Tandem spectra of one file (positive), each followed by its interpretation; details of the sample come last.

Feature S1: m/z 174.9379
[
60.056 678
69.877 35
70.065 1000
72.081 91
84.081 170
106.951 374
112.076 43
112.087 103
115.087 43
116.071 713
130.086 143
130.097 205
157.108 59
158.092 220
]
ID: No formula scored well. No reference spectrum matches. Eluted at 0.3 min.

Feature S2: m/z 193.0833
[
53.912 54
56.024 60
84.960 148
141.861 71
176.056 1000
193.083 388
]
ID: Tentative composition C7H9N6O+. Eluted at 0.5 min.
Annotated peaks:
- 193.083 = C7H9N6O+ precursor
- 176.056 = C7H6N5O+

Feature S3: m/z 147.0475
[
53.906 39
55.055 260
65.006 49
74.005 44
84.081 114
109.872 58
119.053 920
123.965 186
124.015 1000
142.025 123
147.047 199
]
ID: Mass differences fit CO to 119.053. Small ions: 55.055 C4H7+. No formula scored well. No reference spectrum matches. Eluted at 0.5 min.

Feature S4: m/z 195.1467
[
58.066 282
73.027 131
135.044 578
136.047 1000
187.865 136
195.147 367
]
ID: Composition C9H20N2NaO+; not identified further. Another ion of the same compound would help confirm this. Eluted at 1.3 min.

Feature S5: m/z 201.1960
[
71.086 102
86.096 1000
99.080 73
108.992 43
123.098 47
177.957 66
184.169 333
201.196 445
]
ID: [M+H]+ of C11H24N2O; a weak lead is N-(5-aminopentyl)hexanamide, CCCCCC(=O)NCCCCCN or something close to it. This structure is predicted, not taken from a compound database. Likely class: Carboximidic acids and derivatives. Eluted at 2.3 min.
Annotated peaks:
- 201.196 = C11H25N2O+ precursor
- 184.169 = C11H22NO+
- 99.080 = C6H11O+
- 86.096 = C5H12N+
- 71.086 = C5H11+
Possible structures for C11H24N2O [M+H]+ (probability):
- 55% N-(5-aminopentyl)hexanamide, CCCCCC(=O)NCCCCCN (in silico)
- 45% something else

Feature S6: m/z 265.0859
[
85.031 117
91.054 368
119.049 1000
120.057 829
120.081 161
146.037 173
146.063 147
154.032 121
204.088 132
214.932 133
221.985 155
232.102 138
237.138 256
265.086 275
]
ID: Candidate ion formulas, none certain: C17H13O3+ (39% of fragment height). Under C17H13O3+: main product ions: 119.049 C8H7O+, 91.054 C7H7+. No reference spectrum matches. Eluted at 2.9 min.

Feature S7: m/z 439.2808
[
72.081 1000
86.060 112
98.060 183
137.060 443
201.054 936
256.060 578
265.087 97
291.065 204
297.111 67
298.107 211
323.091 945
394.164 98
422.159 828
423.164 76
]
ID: Small ions: 137.060 C8H9O2+, 98.060 C5H8NO+, 86.060 C4H8NO+, 72.081 C4H10N+. No formula scored well. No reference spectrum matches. Eluted at 3.2 min.

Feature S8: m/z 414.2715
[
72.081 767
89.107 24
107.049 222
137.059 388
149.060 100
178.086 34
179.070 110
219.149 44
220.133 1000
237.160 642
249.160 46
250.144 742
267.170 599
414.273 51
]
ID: Tentative composition C19H36N5O5+. A better scan would help confirm this. Eluted at 3.3 min.
Annotated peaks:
- 414.273 = C19H36N5O5+ precursor
- 267.170 = C14H23N2O3+
- 250.144 = C14H20NO3+
- 249.160 = C14H21N2O2+
- 237.160 = C13H21N2O2+
- 220.133 = C13H18NO2+
- 219.149 = C13H19N2O+
- 179.070 = C10H11O3+
- 149.060 = C9H9O2+
- 137.059 = C8H9O2+
- 107.049 = C7H7O+
- 72.081 = C4H10N+
Possible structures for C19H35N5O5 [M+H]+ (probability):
- 8% CC(C)CC(N)C(=O)NCC(=O)N1CCCC1C(=O)NC(CCCCN)C(=O)O (in silico)
- 3% CCC(C)C(N)C(=O)NCC(=O)N1CCCC1C(=O)NC(CCCCN)C(=O)O (in silico)
- 89% something else

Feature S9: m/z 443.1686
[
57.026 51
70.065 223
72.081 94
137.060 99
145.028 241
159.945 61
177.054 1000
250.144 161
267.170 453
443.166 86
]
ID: Small ions: 137.060 C8H9O2+, 72.081 C4H10N+, 70.065 C4H8N+. Commonly read as 70.065 (proline immonium), though other structures fit. Candidate ion formulas, none certain: C23H24N4NaO4+ (89% of fragment height). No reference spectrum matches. Eluted at 3.5 min.

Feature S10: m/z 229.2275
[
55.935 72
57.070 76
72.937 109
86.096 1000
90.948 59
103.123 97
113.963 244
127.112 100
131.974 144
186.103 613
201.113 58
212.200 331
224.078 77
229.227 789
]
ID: Likely formula C13H28N2O ([M+H]+, ion C13H29N2O+). A better scan would help confirm this. Eluted at 3.6 min.
Annotated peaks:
- 229.227 = C13H29N2O+ precursor
- 212.200 = C13H26NO+
- 127.112 = C8H15O+
- 103.123 = C5H15N2+
- 86.096 = C5H12N+
- 57.070 = C4H9+
Possible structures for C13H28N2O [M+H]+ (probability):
- 12% N-(5-aminopentyl)octanamide, CCCCCCCC(=O)NCCCCCN (in silico)
- 4% N-(4-aminobutyl)nonanamide, CCCCCCCCC(=O)NCCCCN (in silico)
- 84% something else

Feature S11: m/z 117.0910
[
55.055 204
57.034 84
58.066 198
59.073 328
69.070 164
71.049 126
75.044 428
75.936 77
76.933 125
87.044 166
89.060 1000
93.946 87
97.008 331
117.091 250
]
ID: Likely formula C6H12O2 ([M+H]+, ion C6H13O2+). Eluted at 3.6 min.
Annotated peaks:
- 117.091 = C6H13O2+ precursor
- 89.060 = C4H9O2+
- 87.044 = C4H7O2+
- 75.044 = C3H7O2+
- 71.049 = C4H7O+
- 69.070 = C5H9+
- 57.034 = C3H5O+
- 55.055 = C4H7+
Possible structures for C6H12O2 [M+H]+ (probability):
- 30% Butyl acetate, CCCCOC(C)=O
- 25% hexanoate, CCCCCC(=O)O
- 11% Ethyl isobutyrate, CCOC(=O)C(C)C
- 4% 3-methyl-3-propyldioxetane, CCCC1(C)COO1
- 30% something else

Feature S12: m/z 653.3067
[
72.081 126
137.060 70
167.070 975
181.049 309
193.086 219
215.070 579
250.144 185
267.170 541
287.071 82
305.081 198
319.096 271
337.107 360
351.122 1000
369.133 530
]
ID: Small ions: 167.070 C9H11O3+, 137.060 C8H9O2+, 72.081 C4H10N+. Candidate ion formulas, none certain: C35H45N2O10+ (87% of fragment height). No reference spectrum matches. Eluted at 3.8 min.

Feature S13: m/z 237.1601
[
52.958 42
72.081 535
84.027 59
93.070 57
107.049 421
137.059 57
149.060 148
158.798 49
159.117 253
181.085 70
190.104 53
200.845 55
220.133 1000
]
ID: [M+H]+ of C13H20N2O2; a weak lead is N-(4-aminobutyl)-3-(4-hydroxyphenyl)propanimidic acid, NCCCCNC(=O)CCc1ccc(O)cc1 or something close to it. Eluted at 4.0 min.
Annotated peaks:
- 220.133 = C13H18NO2+
- 159.117 = C12H15+
- 149.060 = C9H9O2+
- 137.059 = C8H9O2+
- 107.049 = C7H7O+
- 93.070 = C7H9+
- 72.081 = C4H10N+
Possible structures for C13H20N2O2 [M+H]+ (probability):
- 35% N-(4-aminobutyl)-3-(4-hydroxyphenyl)propanimidic acid, NCCCCNC(=O)CCc1ccc(O)cc1
- 4% N-(4-aminobutyl)-3-(2-hydroxyphenyl)propanamide, NCCCCNC(=O)CCc1ccccc1O
- 61% something else

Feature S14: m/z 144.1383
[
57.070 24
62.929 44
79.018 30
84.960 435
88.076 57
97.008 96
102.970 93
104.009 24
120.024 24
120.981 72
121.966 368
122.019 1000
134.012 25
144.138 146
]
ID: Composition C8H18NO+; not identified further. Some main peaks are unassigned, so the spectrum may be mixed. Eluted at 4.1 min.

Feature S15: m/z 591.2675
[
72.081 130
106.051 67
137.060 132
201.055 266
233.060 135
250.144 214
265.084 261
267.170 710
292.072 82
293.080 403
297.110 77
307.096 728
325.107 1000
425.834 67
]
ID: Small ions: 137.060 C8H9O2+, 72.081 C4H10N+. Candidate ion formulas, none certain: C31H40N2NaO8+ (85% of fragment height). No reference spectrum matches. Eluted at 4.3 min.

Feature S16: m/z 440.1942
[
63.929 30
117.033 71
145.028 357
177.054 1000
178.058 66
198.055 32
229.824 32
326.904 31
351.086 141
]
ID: Tentative composition C25H27N3NaO3+. Another ion of the same compound would help confirm this. Eluted at 4.4 min.
Annotated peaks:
- 177.054 = C10H9O3+
- 145.028 = C9H5O2+
- 117.033 = C8H5O+

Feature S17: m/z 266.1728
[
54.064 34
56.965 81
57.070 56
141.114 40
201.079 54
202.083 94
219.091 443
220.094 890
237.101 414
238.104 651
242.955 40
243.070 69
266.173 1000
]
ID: Composition C13H25NNaO3+; not identified further. Another ion of the same compound would help confirm this. Some main peaks are unassigned, so the spectrum may be mixed. Eluted at 4.9 min.

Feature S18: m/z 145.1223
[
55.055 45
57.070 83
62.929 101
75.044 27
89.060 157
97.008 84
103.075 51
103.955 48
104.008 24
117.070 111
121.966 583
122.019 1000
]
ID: Composition C8H17O2+; not identified further. Some main peaks are unassigned, so the spectrum may be mixed. Eluted at 5.0 min.

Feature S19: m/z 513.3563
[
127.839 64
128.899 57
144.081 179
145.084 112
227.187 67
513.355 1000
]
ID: Tentative composition C30H50NaO5+. Another ion of the same compound would help confirm this. Eluted at 5.0 min.

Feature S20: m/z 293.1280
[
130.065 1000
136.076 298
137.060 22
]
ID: Likely formula C18H16N2O2 ([M+H]+, ion C18H17N2O2+). Eluted at 5.0 min.
Annotated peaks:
- 136.076 = C8H10NO+
- 130.065 = C9H8N+
Possible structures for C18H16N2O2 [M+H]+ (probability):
- 16% N-(4-acetylphenyl)-2-(1H-indol-3-yl)acetamide, CC(=O)c1ccc(NC(=O)Cc2c[nH]c3ccccc23)cc1
- 84% something else

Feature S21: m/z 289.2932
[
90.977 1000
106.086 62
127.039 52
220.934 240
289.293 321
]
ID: Tentative composition C17H38NO2+. What was isolated is the M+1 isotope of that ion. Eluted at 5.3 min.

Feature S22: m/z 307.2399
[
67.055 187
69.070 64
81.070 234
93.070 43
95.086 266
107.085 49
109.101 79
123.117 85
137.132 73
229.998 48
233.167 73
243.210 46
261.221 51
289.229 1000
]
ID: Mass differences fit H2O to 289.229. Small ions: 137.132 C10H17+, 123.117 C9H15+, 109.101 C8H13+, 95.086 C7H11+, 81.070 C6H9+, 69.070 C5H9+, 67.055 C5H7+. Candidate ion formulas, none certain: C17H36ClO2+ (80% of fragment height). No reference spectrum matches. Eluted at 5.7 min.

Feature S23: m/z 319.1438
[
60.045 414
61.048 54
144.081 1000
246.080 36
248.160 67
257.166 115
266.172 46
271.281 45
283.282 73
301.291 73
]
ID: Candidate ion formulas, none certain: C20H19N2O2+ (45% of fragment height). Top candidate: [M+H]+ of C20H18N2O2. Under C20H19N2O2+: fragments: 144.081 C10H10N+, 60.045 C2H6NO+. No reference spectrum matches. Eluted at 5.8 min.

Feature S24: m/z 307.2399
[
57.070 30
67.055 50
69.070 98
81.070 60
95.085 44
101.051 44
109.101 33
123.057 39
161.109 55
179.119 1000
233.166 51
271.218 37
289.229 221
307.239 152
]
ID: Mass differences fit H2O to 289.229. Small ions: 81.070 C6H9+, 69.070 C5H9+, 67.055 C5H7+. Candidate ion formulas, none certain: C16H36O3P+ (97% of fragment height). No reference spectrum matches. Eluted at 6.2 min.

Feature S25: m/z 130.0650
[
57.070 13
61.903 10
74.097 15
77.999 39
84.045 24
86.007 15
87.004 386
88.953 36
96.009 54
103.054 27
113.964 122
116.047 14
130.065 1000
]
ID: Tentative composition C9H8N+. The call may need more than this one scan. Eluted at 6.5 min.

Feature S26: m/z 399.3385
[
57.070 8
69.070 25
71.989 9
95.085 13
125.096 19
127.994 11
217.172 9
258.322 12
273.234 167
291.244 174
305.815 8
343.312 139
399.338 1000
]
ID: Small ions: 125.096 C8H13O+, 95.085 C7H11+, 69.070 C5H9+. Candidate ion formulas, none certain: C24H48O2P+ (82% of fragment height). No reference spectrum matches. Eluted at 7.0 min.

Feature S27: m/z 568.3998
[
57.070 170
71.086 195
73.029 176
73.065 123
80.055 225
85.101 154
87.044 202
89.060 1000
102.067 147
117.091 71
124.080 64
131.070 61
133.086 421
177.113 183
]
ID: Small ions: 133.086 C6H13O3+, 131.070 C6H11O3+, 117.091 C6H13O2+, 89.060 C4H9O2+, 87.044 C4H7O2+, 85.101 C6H13+, 73.065 C4H9O+, 73.029 C3H5O2+, 71.086 C5H11+. Commonly read as 133.086 (polyethylene glycol unit), 89.060 (polyethylene glycol unit), though other structures fit. No formula scored well. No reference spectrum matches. Eluted at 8.0 min.

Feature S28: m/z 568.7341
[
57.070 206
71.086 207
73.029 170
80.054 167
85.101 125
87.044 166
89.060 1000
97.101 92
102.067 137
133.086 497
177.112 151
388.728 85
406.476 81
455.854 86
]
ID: Small ions: 133.086 C6H13O3+, 97.101 C7H13+, 89.060 C4H9O2+, 87.044 C4H7O2+, 85.101 C6H13+, 73.029 C3H5O2+, 71.086 C5H11+. Commonly read as 133.086 (polyethylene glycol unit), 89.060 (polyethylene glycol unit), though other structures fit. No formula scored well. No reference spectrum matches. Eluted at 8.0 min.

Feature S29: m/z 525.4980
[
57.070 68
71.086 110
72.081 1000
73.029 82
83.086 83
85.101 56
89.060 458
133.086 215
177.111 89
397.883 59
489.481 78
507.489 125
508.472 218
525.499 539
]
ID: Tentative composition C32H65N2O3+. Likely class: Fatty Acyls. Eluted at 8.1 min.
Annotated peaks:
- 525.499 = C32H65N2O3+ precursor
- 508.472 = C32H62NO3+
- 507.489 = C32H63N2O2+
- 85.101 = C6H13+
- 83.086 = C6H11+
- 73.029 = C3H5O2+
- 72.081 = C4H10N+
- 71.086 = C5H11+
- 57.070 = C4H9+

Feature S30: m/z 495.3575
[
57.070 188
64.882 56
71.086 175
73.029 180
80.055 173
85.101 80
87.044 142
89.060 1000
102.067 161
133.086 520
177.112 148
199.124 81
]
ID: Small ions: 133.086 C6H13O3+, 89.060 C4H9O2+, 87.044 C4H7O2+, 85.101 C6H13+, 73.029 C3H5O2+, 71.086 C5H11+, 57.070 C4H9+. Commonly read as 133.086 (polyethylene glycol unit), 89.060 (polyethylene glycol unit), though other structures fit. No formula scored well. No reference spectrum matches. Eluted at 8.1 min.

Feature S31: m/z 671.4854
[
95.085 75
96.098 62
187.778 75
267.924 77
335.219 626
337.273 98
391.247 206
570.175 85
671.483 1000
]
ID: Small ions: 95.085 C7H11+. Candidate ion formulas, none certain: C39H68NaO7+ (63% of fragment height). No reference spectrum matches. Eluted at 9.3 min.

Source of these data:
Source given for the study: environmental samples
Acquired on: Q Exactive
Sample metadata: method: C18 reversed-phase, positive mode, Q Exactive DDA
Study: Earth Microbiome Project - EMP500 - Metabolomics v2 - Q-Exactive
